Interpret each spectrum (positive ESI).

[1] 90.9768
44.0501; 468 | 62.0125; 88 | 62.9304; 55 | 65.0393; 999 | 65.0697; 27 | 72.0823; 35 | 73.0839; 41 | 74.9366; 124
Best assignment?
Not annotated.

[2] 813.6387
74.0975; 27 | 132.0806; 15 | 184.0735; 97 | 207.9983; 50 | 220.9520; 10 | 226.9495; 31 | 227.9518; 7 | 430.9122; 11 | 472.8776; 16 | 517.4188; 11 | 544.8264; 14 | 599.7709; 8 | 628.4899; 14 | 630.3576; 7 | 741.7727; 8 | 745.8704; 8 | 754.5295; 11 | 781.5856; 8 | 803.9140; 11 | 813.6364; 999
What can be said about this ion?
Fragments with one fitting formula: 132.0806 C9H10N+, 74.0975 C4H12N+.

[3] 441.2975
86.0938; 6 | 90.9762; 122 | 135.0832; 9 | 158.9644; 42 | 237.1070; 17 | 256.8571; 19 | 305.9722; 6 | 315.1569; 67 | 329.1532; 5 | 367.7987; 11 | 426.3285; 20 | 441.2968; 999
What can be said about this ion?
Ion C26H42NaO4+, likely [M+Na]+ of C26H42O4; structure open.

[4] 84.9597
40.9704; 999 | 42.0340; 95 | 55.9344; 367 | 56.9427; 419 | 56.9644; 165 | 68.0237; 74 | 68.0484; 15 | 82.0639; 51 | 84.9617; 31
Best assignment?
Reads as inorganic or metal-containing ion.

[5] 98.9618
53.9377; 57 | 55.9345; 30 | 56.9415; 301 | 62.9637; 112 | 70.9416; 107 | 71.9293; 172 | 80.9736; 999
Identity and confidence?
Reads as inorganic or metal-containing ion.

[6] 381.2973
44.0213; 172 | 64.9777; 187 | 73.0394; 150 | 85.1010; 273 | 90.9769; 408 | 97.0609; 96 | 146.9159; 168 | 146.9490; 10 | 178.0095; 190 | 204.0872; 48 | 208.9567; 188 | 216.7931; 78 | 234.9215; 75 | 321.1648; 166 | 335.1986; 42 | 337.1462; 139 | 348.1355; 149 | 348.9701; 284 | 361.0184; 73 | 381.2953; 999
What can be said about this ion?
Fragments with one fitting formula: 85.1010 C6H13+, 73.0394 C2H5N2O+.

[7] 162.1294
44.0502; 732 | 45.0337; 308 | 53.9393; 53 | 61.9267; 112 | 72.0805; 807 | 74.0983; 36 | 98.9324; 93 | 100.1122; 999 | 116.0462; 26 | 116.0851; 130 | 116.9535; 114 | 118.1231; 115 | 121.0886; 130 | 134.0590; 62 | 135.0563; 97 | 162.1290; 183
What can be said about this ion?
Fragments with one fitting formula: 100.1122 C6H14N+, 72.0805 C4H10N+, 44.0502 C2H6N+.

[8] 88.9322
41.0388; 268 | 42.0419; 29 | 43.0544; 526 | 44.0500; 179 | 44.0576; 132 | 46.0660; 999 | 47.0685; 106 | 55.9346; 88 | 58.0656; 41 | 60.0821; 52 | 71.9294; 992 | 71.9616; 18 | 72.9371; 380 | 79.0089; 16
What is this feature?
Likely iron adduct ion: FeHO2+.

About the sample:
Species: Homo sapiens
Acquired on: 6545 Q-TOF LC/MS
Project: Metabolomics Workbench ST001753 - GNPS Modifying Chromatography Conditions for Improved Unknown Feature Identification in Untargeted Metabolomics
